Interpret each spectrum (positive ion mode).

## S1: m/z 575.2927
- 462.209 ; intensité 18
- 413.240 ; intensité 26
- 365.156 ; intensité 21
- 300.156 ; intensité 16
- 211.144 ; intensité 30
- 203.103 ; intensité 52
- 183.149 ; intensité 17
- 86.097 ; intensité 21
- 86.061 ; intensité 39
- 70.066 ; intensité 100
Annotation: Precursor loses C6H10O5 to 413.240. Fragments with one fitting formula: 86.097 C5H12N+, 86.061 C4H8NO+. Possible markers: 86.097 (leucine or isoleucine immonium). Formula: undetermined. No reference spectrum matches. CE 27.5.

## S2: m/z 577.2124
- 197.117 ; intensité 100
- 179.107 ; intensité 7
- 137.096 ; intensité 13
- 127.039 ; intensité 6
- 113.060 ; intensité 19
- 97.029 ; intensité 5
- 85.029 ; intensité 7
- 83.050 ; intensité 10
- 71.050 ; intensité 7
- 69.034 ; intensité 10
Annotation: Ranked ion formulas (unconfirmed): C25H37O15+ (score 0.78, explains 81%). If right, neutral C25H36O15, [M+H]+. Assuming C25H37O15+: assigned ions: 197.117 C11H17O3+, 179.107 C11H15O2+, 137.096 C9H13O+, 127.039 C6H7O3+, 113.060 C6H9O2+, 97.029 C5H5O2+, 85.029 C4H5O2+, 83.050 C5H7O+, 71.050 C4H7O+, 69.034 C4H5O+. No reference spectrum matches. CE 27.5.

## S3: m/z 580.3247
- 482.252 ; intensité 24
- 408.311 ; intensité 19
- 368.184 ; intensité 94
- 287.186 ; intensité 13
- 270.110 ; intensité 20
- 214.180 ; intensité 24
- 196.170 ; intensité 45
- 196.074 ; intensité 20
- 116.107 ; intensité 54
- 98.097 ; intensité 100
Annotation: Ranked ion formulas (unconfirmed): C27H51NO10P+ (score 0.57, explains 84%); C32H47NNaO7+ (score 0.16, explains 87%). If right, neutral C27H50NO10P, [M+H]+. Assuming C27H51NO10P+: fragment formulas: 482.252 C21H41NO9P+, 408.311 C24H42NO4+, 368.184 C15H31NO7P+, 287.186 C15H27O5+, 270.110 C9H21NO6P+, 214.180 C12H24NO2+, 196.170 C12H22NO+, 196.074 C6H15NO4P+, 116.107 C6H14NO+, 98.097 C6H12N+. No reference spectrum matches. CE 27.5.

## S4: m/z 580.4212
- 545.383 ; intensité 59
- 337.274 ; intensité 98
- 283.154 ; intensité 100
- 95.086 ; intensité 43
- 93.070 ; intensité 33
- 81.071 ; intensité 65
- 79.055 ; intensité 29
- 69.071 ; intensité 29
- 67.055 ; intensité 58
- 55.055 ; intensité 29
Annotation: Ion formula probably C33H58NO7+. CE 27.5.
Fragment ions: 337.274 C21H37O3+; 283.154 C15H23O5+; 95.086 C7H11+; 93.070 C7H9+; 81.071 C6H9+; 79.055 C6H7+; 69.071 C5H9+; 67.055 C5H7+; 55.055 C4H7+

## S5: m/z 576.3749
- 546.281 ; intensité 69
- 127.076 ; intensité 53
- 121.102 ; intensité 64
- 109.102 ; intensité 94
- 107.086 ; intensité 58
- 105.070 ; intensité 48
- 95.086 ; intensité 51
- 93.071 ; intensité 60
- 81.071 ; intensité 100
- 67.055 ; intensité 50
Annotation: Ion formula probably C29H54NO10+. This spectrum alone may not be enough to confirm it. Estimated probability 0.67. CE 27.5.
Fragment ions: 127.076 C7H11O2+; 121.102 C9H13+; 109.102 C8H13+; 107.086 C8H11+; 105.070 C8H9+; 95.086 C7H11+; 93.071 C7H9+; 81.071 C6H9+; 67.055 C5H7+

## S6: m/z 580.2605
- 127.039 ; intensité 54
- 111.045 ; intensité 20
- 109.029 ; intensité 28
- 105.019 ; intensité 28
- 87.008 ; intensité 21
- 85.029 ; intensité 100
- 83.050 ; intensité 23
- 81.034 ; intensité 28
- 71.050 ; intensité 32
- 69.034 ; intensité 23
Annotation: C25H42NO14+; most likely C25H38O14 as [M+NH4]+. No structure assigned. Estimated probability 0.77. CE 27.5.
Fragment ions: 127.039 C6H7O3+; 111.045 C6H7O2+; 109.029 C6H5O2+; 105.019 C3H5O4+; 87.008 C3H3O3+; 85.029 C4H5O2+; 83.050 C5H7O+; 81.034 C5H5O+; 71.050 C4H7O+; 69.034 C4H5O+

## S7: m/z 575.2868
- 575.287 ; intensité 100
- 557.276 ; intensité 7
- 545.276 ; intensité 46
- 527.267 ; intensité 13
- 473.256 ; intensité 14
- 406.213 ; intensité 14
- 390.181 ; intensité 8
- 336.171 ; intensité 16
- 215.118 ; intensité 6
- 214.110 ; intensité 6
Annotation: Formula: undetermined. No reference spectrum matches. CE 27.5.

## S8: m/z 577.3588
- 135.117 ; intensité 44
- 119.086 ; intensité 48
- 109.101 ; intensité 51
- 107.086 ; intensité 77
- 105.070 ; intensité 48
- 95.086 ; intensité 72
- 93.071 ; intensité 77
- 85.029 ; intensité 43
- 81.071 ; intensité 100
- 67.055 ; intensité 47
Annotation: Ranked ion formulas (unconfirmed): C29H53O11+ (score 0.65, explains 77%). If right, neutral C29H52O11, [M+H]+. Assuming C29H53O11+: peaks explained: 135.117 C10H15+, 119.086 C9H11+, 109.101 C8H13+, 107.086 C8H11+, 105.070 C8H9+, 95.086 C7H11+, 93.071 C7H9+, 85.029 C4H5O2+, 81.071 C6H9+, 67.055 C5H7+. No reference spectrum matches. CE 27.5.

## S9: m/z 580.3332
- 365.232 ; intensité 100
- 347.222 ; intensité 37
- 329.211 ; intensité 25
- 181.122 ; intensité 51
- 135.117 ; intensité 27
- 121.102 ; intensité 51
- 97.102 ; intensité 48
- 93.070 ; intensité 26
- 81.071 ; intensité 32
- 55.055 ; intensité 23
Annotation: Ion formula probably C27H50NO12+. Estimated probability 0.57. CE 27.5.
Fragment ions: 181.122 C11H17O2+; 135.117 C10H15+; 121.102 C9H13+; 97.102 C7H13+; 93.070 C7H9+; 81.071 C6H9+; 55.055 C4H7+

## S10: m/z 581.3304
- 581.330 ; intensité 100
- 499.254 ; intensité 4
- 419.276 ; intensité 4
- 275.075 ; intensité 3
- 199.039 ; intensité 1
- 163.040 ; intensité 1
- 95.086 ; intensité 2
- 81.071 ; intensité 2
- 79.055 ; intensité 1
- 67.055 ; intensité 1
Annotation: Fragments with one fitting formula: 95.086 C7H11+. Formula: undetermined. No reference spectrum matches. CE 27.5.

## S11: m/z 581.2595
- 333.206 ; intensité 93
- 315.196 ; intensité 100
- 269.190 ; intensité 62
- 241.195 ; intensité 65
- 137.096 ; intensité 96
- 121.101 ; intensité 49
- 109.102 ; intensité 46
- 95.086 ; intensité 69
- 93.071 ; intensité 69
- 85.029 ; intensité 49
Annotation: C29H41O12+; most likely C29H40O12 as [M+H]+. No structure assigned. Estimated probability 0.88. CE 27.5.
Fragment ions: 315.196 C20H27O3+; 269.190 C19H25O+; 241.195 C18H25+; 137.096 C9H13O+; 121.101 C9H13+; 109.102 C8H13+; 95.086 C7H11+; 93.071 C7H9+; 85.029 C4H5O2+

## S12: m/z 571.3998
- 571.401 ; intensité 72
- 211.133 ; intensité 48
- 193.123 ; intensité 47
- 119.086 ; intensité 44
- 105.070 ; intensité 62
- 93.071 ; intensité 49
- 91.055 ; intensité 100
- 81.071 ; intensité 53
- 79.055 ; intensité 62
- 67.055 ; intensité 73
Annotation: Fragments with one fitting formula: 119.086 C9H11+, 105.070 C8H9+, 93.071 C7H9+, 91.055 C7H7+. Possible markers: 91.055 (benzyl or tropylium). Formula: undetermined. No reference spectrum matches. CE 27.5.

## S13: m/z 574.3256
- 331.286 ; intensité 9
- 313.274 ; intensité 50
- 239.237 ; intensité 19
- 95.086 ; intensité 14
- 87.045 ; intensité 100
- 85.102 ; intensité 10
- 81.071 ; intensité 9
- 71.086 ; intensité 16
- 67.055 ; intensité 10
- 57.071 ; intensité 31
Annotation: Ion formula probably C25H52NO11S+. This spectrum alone may not be enough to confirm it. Estimated probability 0.70. CE 27.5.
Fragment ions: 331.286 C19H39O4+; 313.274 C19H37O3+; 239.237 C16H31O+; 95.086 C7H11+; 87.045 C4H7O2+; 85.102 C6H13+; 81.071 C6H9+; 71.086 C5H11+; 67.055 C5H7+; 57.071 C4H9+

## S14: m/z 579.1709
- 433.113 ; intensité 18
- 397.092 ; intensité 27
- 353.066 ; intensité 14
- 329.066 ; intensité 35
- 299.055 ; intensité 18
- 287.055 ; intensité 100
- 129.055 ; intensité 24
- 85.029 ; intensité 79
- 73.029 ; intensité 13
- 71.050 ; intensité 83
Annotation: Precursor loses C6H10O4 to 433.113. Fragments with one fitting formula: 129.055 C6H9O3+, 85.029 C4H5O2+. Formula: undetermined. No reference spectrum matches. CE 27.5.

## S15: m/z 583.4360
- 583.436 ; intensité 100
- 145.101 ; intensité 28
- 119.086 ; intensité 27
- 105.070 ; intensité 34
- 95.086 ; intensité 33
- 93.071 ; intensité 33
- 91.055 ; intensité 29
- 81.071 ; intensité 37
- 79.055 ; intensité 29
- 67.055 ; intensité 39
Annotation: Ion formula probably C37H59O5+. CE 27.5.
Fragment ions: 583.436 C37H59O5+ (precursor); 145.101 C11H13+; 119.086 C9H11+; 105.070 C8H9+; 95.086 C7H11+; 93.071 C7H9+; 91.055 C7H7+; 81.071 C6H9+; 79.055 C6H7+; 67.055 C5H7+

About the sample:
Source given for the study: Nephrolepis auriculata
Mass spectrometer: Q Exactive
Dataset: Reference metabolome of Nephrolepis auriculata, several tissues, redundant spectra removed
